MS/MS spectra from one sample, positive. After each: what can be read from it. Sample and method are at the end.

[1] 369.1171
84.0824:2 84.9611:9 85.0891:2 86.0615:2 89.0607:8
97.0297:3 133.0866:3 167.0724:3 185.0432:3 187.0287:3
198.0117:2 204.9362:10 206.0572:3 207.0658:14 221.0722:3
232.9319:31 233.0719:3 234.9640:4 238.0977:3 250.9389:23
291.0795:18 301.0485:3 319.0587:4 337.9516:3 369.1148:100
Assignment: Ion formula C15H22NaO9+; adduct and structure open. A better scan would help confirm this. Retention time: 0.8 min.

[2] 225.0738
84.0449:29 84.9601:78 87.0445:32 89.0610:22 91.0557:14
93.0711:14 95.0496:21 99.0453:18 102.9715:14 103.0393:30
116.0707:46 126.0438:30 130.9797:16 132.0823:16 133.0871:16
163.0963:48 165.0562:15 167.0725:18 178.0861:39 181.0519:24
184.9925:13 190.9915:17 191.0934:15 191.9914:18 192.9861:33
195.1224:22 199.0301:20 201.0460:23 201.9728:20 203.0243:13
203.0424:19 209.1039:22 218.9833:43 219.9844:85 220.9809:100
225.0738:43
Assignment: Ion formula probably C9H14NaO5+. This ion alone may not settle the call. Some main peaks are unassigned, so the spectrum may be mixed. Retention time: 0.7 min.

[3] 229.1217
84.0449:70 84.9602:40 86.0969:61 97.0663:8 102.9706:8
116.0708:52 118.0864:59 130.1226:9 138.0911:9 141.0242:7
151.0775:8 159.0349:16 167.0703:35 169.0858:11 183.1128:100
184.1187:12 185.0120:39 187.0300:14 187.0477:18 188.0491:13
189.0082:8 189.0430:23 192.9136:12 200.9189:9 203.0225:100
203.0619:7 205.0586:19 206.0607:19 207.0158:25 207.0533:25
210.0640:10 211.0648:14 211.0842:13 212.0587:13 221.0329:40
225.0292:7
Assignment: By mass alone: 86.0969 C5H12N+. Commonly read as 86.0969 (leucine or isoleucine immonium), though other structures fit. No formula scored well. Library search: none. Retention time: 0.8 min.

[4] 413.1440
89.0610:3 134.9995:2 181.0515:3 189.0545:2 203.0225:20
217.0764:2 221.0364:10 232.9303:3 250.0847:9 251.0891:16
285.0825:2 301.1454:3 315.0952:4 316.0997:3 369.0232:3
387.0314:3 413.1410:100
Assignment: Ion formula C17H26NaO10+; adduct and structure open. A better scan would help confirm this. Retention time: 0.9 min.

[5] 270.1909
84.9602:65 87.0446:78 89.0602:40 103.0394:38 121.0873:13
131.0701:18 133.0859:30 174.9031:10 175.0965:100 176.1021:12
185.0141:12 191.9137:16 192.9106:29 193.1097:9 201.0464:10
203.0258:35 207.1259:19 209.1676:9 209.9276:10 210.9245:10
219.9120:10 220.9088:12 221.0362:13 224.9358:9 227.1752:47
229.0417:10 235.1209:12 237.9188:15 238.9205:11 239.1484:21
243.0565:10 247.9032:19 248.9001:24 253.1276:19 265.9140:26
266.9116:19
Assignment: Ion formula probably C11H28NO6+. A better scan would help confirm this. Some main peaks are unassigned, so the spectrum may be mixed. Retention time: 0.8 min.

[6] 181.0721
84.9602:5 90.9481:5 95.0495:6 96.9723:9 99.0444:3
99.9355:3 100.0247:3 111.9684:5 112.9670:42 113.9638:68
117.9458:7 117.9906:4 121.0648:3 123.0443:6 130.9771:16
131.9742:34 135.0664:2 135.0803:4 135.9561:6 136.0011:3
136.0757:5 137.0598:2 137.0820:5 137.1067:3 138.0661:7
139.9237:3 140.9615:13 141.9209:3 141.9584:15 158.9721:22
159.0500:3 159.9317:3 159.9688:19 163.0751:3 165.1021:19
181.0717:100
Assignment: C7H9N4O2+; most likely C7H8N4O2 as [M+H]+. No structure assigned. Some main peaks are unassigned, so the spectrum may be mixed. Retention time: 0.7 min.

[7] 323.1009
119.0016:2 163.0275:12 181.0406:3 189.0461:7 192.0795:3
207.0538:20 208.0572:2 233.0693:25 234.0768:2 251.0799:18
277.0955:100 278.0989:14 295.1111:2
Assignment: Reads as metal adduct ion. Confidence 0.51. Retention time: 0.8 min.

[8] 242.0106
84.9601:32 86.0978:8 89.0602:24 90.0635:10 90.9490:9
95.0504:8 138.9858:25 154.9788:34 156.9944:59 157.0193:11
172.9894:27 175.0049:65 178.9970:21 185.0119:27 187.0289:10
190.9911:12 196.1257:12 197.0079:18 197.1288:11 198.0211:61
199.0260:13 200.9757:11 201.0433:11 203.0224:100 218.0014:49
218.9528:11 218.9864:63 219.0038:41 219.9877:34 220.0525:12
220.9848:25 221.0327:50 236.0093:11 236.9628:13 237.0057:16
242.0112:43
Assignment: Probably not a sample metabolite as such: iron adduct ion, FeC9H11N2ONa+. Confidence 0.79. Retention time: 0.8 min.

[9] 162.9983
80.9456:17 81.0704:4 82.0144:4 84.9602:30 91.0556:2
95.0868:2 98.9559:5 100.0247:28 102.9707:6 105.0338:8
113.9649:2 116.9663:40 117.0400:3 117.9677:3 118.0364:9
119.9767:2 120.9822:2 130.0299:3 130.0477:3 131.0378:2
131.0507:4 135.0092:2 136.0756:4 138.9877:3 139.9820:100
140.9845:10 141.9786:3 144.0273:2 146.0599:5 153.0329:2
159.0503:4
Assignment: Reads as inorganic or metal-containing ion. Confidence 0.80. Retention time: 0.8 min.

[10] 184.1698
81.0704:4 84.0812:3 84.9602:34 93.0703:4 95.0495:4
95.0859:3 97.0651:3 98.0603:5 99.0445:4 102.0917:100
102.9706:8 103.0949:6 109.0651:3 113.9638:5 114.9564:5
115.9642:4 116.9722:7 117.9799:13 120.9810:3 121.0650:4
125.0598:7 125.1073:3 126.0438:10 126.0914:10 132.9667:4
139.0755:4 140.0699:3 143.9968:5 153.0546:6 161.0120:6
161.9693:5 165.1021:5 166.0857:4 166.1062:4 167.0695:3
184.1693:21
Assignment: C11H22NO+; most likely C11H21NO as [M+H]+. No structure assigned. Confidence 0.71. Retention time: 0.7 min.
Peak assignments: 81.0704 C6H9+ loss of C5H13NO; 98.0603 C5H8NO+ loss of C6H14; 102.0917 C5H12NO+ loss of C6H10; 126.0914 C7H12NO+ loss of C4H10; 184.1693 C11H22NO+ (precursor)

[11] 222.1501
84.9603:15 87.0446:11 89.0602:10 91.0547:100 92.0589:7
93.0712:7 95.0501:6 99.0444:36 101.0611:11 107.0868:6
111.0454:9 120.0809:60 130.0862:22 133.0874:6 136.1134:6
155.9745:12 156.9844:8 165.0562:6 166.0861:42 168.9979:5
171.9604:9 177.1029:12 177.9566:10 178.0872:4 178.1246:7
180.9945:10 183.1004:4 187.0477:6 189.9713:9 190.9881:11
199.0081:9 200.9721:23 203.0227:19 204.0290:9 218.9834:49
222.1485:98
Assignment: Ion formula probably C13H20NO2+. Confidence 0.85. Retention time: 0.9 min.
Peak assignments: 87.0446 C4H7O2+ loss of C9H13N; 91.0547 C7H7+ loss of C6H13NO2; 95.0501 C6H7O+ loss of C7H13NO; 99.0444 C5H7O2+ loss of C8H13N; 120.0809 C8H10N+ loss of C5H10O2; 130.0862 C6H12NO2+ loss of C7H8; 166.0861 C9H12NO2+ loss of C4H8; 178.0872 C10H12NO2+ loss of C3H8; 222.1485 C13H20NO2+ (precursor)

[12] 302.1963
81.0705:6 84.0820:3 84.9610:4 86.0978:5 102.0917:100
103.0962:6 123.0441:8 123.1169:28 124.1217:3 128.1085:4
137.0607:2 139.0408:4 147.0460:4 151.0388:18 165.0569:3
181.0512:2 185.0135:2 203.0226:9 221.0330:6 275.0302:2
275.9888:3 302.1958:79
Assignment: Likely CC1(C)CC(OC(=O)CCC(=O)O)CC(C)(C)N1CCO (C15H27NO5, [M+H]+). Confidence 0.70. Retention time: 0.9 min.
Structure candidates for C15H27NO5 [M+H]+, most likely first: CC1(C)CC(OC(=O)CCC(=O)O)CC(C)(C)N1CCO: 0.70; not listed: 0.30
Peak assignments: 81.0705 C6H9+; 102.0917 C5H12NO+; 123.0441 C7H7O2+ loss of C8H21NO3; 123.1169 C9H15+ loss of C6H13NO5; 151.0388 C8H7O3+ loss of C7H21NO2; 302.1958 C15H28NO5+ (precursor)

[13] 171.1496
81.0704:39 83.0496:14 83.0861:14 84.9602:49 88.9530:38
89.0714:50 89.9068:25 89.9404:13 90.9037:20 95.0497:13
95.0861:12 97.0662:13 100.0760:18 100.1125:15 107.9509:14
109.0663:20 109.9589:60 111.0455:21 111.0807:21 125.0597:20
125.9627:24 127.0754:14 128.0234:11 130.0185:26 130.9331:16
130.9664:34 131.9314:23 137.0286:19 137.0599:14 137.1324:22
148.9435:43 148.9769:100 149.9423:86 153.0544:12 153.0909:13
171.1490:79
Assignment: Ion formula probably C9H19N2O+. A better scan would help confirm this. Some main peaks are unassigned, so the spectrum may be mixed. Retention time: 0.8 min.

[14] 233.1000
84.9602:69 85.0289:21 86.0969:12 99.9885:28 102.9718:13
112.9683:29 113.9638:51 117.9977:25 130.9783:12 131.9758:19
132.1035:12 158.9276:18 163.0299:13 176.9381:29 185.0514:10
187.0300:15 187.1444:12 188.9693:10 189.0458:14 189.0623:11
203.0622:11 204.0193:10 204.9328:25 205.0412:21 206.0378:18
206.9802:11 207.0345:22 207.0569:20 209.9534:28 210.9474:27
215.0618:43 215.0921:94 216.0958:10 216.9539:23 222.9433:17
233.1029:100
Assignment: By mass alone: 86.0969 C5H12N+. No formula scored well. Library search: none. Retention time: 0.7 min.

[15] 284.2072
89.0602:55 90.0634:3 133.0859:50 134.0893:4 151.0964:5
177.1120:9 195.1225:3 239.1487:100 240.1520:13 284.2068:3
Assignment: [M+NH4]+ of C12H26O6; best candidate, uncertain: 3,6,9,12,15-Pentaoxaheptadecan-1-ol, CCOCCOCCOCCOCCOCCO. Likely class: Organooxygen compounds. Confidence 0.55. Retention time: 0.7 min.
Structure candidates for C12H26O6 [M+NH4]+, most likely first: 3,6,9,12,15-Pentaoxaheptadecan-1-ol, CCOCCOCCOCCOCCOCCO: 0.55; not listed: 0.45
Peak assignments: 89.0602 C4H9O2+ loss of C8H21NO4; 151.0964 C6H15O4+ loss of C6H15NO2; 239.1487 C10H23O6+ loss of C2H7N; 284.2068 C12H30NO6+ (precursor)

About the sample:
Source given for the study: environmental samples
Instrument: Q Exactive
Preparation in this study: Surfaces swabbed with prewashed 50% ethanol swabs; extracts analyzed by LC-MS/MS on a Q Exactive in data-dependent mode.
Extract: 50% ethanol swab
Material: surface swab
Setting: roommates apartment
Project: MS Human Habitat Group 4
